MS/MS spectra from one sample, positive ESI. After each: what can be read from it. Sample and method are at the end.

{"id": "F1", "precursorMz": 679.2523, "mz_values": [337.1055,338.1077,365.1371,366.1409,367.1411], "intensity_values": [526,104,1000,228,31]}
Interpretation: Ranked ion formulas (unconfirmed): C40H39O10+ (score 0.20, explains 100%). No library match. RT = 491 s

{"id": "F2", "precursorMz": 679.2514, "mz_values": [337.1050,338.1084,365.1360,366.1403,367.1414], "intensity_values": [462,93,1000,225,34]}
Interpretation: Ranked ion formulas (unconfirmed): C40H39O10+ (score 0.13, explains 100%). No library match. RT = 522 s

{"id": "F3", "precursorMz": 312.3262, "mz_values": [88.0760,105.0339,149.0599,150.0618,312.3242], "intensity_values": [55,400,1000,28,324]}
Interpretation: Composition C20H42NO+; not identified further. A better scan would help confirm this. Some main peaks are unassigned, so the spectrum may be mixed. RT = 535 s

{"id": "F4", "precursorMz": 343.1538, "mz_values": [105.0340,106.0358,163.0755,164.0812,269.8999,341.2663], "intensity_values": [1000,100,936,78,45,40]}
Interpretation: Tentatively Di(propylene glycol) dibenzoate, CC(COCC(C)OC(=O)c1ccccc1)OC(=O)c1ccccc1 (C20H22O5, [M+H]+). Likely class: Benzene and substituted derivatives. Estimated probability 0.61. RT = 549 s.
Fragment ions: m/z 163.0755 C10H11O2+ | m/z 105.0340 C7H5O+
Structure candidates for C20H22O5 [M+H]+, most likely first: 0.61 Di(propylene glycol) dibenzoate, CC(COCC(C)OC(=O)c1ccccc1)OC(=O)c1ccccc1 | 0.11 2-(2-benzoyloxypropoxy)propyl benzoate, CC(COC(=O)c1ccccc1)OCC(C)OC(=O)c1ccccc1 | 0.10 3-(3-benzoyloxypropoxy)propyl benzoate, O=C(OCCCOCCCOC(=O)c1ccccc1)c1ccccc1 | 0.09 2-(1-benzoyloxypropan-2-yloxy)propyl benzoate, CC(COC(=O)c1ccccc1)OC(C)COC(=O)c1ccccc1 | 0.09 not listed

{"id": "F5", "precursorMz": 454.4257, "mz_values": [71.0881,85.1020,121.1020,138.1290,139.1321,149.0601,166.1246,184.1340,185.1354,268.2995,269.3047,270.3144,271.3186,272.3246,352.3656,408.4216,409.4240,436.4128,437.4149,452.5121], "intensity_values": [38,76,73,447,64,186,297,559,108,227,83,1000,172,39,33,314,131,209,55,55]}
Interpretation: Tentatively 10-(octadecylamino)-10-oxodecanoic acid, CCCCCCCCCCCCCCCCCCNC(=O)CCCCCCCCC(=O)O or a related isomer (C28H55NO3, [M+H]+). Likely class: Fatty Acyls. Estimated probability 0.68. RT = 553 s.
Fragment ions: m/z 436.4128 C28H54NO2+ | m/z 408.4216 C27H54NO+ | m/z 270.3144 C18H40N+ | m/z 268.2995 C18H38N+ | m/z 184.1340 C10H18NO2+ | m/z 166.1246 C10H16NO+ | m/z 138.1290 C9H16N+ | m/z 121.1020 C9H13+ | m/z 85.1020 C6H13+
Structure candidates for C28H55NO3 [M+H]+, most likely first: 0.68 10-(octadecylamino)-10-oxodecanoic acid, CCCCCCCCCCCCCCCCCCNC(=O)CCCCCCCCC(=O)O | 0.32 not listed

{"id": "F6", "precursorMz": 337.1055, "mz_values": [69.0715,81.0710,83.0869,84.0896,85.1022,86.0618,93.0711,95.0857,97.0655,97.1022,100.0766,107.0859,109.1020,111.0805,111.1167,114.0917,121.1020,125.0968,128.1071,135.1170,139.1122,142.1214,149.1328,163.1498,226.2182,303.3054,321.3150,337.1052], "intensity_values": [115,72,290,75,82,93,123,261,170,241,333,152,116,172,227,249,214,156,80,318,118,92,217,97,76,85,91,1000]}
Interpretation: By mass alone: 121.1020 C9H13+, 111.1167 C8H15+, 109.1020 C8H13+, 97.1022 C7H13+, 93.0711 C7H9+, 86.0618 C4H8NO+, 85.1022 C6H13+, 83.0869 C6H11+, 81.0710 C6H9+, 69.0715 C5H9+. Ranked ion formulas (unconfirmed): C12H21N2O7S+ (score 0.18, explains 100%). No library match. RT = 554 s

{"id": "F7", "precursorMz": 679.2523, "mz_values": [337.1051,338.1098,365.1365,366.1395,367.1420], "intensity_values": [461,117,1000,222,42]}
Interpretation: Ranked ion formulas (unconfirmed): C40H39O10+ (score 0.14, explains 100%). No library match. RT = 556 s

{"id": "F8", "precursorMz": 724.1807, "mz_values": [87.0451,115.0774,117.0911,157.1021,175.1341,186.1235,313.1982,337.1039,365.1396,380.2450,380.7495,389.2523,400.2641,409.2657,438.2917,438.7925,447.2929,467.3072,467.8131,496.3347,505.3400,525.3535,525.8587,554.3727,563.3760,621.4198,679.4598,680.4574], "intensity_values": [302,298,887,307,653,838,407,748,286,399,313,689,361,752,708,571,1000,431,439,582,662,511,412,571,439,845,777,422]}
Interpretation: By mass alone: 115.0774 C6H11O2+, 87.0451 C4H7O2+. No confident formula. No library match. RT = 560 s

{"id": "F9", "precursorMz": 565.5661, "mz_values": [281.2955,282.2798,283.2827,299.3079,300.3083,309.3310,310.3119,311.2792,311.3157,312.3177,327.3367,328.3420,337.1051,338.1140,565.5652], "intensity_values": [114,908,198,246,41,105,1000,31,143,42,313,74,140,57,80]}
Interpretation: Likely N-[2-(hexadecanoylamino)ethyl]octadecanamide, CCCCCCCCCCCCCCCCCC(=O)NCCNC(=O)CCCCCCCCCCCCCCC or a close isomer (C36H72N2O2, [M+H]+). Likely class: Fatty Acyls. Estimated probability 0.73. RT = 567 s.
Fragment ions: m/z 565.5652 C36H73N2O2+ (precursor) | m/z 327.3367 C20H43N2O+ | m/z 310.3119 C20H40NO+ | m/z 299.3079 C18H39N2O+ | m/z 282.2798 C18H36NO+ | m/z 281.2955 C18H37N2+
Structure candidates for C36H72N2O2 [M+H]+, most likely first: 0.73 N-[2-(hexadecanoylamino)ethyl]octadecanamide, CCCCCCCCCCCCCCCCCC(=O)NCCNC(=O)CCCCCCCCCCCCCCC | 0.27 not listed

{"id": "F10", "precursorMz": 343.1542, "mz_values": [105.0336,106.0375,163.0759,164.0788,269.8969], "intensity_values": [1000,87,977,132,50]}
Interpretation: Tentatively Di(propylene glycol) dibenzoate, CC(COCC(C)OC(=O)c1ccccc1)OC(=O)c1ccccc1 (C20H22O5, [M+H]+). Likely class: Benzene and substituted derivatives. Estimated probability 0.61. RT = 578 s.
Fragment ions: m/z 163.0759 C10H11O2+ | m/z 105.0336 C7H5O+
Structure candidates for C20H22O5 [M+H]+, most likely first: 0.61 Di(propylene glycol) dibenzoate, CC(COCC(C)OC(=O)c1ccccc1)OC(=O)c1ccccc1 | 0.11 2-(2-benzoyloxypropoxy)propyl benzoate, CC(COC(=O)c1ccccc1)OCC(C)OC(=O)c1ccccc1 | 0.10 3-(3-benzoyloxypropoxy)propyl benzoate, O=C(OCCCOCCCOC(=O)c1ccccc1)c1ccccc1 | 0.09 2-(1-benzoyloxypropan-2-yloxy)propyl benzoate, CC(COC(=O)c1ccccc1)OC(C)COC(=O)c1ccccc1 | 0.09 not listed

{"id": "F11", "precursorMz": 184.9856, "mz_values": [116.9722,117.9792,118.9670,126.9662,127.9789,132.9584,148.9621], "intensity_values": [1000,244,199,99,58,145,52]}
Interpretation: Likely inorganic or metal-containing ion. Estimated probability 0.80. RT = 585 s

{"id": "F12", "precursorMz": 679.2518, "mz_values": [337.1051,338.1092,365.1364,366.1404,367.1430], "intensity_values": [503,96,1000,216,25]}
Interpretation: Ranked ion formulas (unconfirmed): C40H39O10+ (score 0.14, explains 100%). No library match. RT = 588 s

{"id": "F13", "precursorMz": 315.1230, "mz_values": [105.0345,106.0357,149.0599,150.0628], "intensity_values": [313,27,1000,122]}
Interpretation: Likely Diethylene glycol dibenzoate, O=C(OCCOCCOC(=O)c1ccccc1)c1ccccc1 or a close isomer (C18H18O5, [M+H]+). Estimated probability 0.89. RT = 592 s.
Fragment ions: m/z 149.0599 C9H9O2+ | m/z 105.0345 C7H5O+
Structure candidates for C18H18O5 [M+H]+, most likely first: 0.42 Diethylene glycol dibenzoate, O=C(OCCOCCOC(=O)c1ccccc1)c1ccccc1 | 0.58 not listed

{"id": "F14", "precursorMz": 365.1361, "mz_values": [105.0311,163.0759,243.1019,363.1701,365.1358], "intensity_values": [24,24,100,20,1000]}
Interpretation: Ion formula probably C20H22NaO5+. A better scan would help confirm this. Estimated probability 0.83. RT = 614 s.
Fragment ions: m/z 365.1358 C20H22NaO5+ (precursor) | m/z 163.0759 C10H11O2+ | m/z 105.0311 C5H6NaO+

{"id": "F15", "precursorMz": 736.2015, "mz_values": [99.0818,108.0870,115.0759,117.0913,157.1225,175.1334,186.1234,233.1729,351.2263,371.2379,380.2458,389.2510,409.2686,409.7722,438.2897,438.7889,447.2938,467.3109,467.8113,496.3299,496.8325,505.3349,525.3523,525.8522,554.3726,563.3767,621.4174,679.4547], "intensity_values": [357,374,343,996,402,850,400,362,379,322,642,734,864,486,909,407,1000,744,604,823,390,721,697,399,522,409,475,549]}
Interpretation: No confident formula. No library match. RT = 617 s

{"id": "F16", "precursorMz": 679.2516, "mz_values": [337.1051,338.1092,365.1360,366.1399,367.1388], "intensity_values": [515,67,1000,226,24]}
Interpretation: Ranked ion formulas (unconfirmed): C40H39O10+ (score 0.11, explains 92%). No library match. RT = 621 s

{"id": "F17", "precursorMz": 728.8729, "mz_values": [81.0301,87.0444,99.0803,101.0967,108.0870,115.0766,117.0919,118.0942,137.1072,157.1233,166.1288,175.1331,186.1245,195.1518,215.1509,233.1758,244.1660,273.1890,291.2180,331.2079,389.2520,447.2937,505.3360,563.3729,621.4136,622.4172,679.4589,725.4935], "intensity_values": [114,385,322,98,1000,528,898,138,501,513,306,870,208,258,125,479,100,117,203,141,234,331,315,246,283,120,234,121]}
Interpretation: By mass alone: 87.0444 C4H7O2+. No confident formula. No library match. RT = 622 s

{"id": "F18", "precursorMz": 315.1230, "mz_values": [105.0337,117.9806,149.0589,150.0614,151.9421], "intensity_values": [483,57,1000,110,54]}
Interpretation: Likely Diethylene glycol dibenzoate, O=C(OCCOCCOC(=O)c1ccccc1)c1ccccc1 or a close isomer (C18H18O5, [M+H]+). Estimated probability 0.89. RT = 635 s.
Fragment ions: m/z 149.0589 C9H9O2+ | m/z 105.0337 C7H5O+
Structure candidates for C18H18O5 [M+H]+, most likely first: 0.42 Diethylene glycol dibenzoate, O=C(OCCOCCOC(=O)c1ccccc1)c1ccccc1 | 0.58 not listed

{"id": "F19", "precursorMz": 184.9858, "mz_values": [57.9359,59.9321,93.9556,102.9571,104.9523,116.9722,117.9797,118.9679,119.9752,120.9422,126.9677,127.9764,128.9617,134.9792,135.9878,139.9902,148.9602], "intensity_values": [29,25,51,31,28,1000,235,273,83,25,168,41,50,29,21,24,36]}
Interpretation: Likely inorganic or metal-containing ion. Estimated probability 0.80. RT = 642 s

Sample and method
Acquired on: maXis
This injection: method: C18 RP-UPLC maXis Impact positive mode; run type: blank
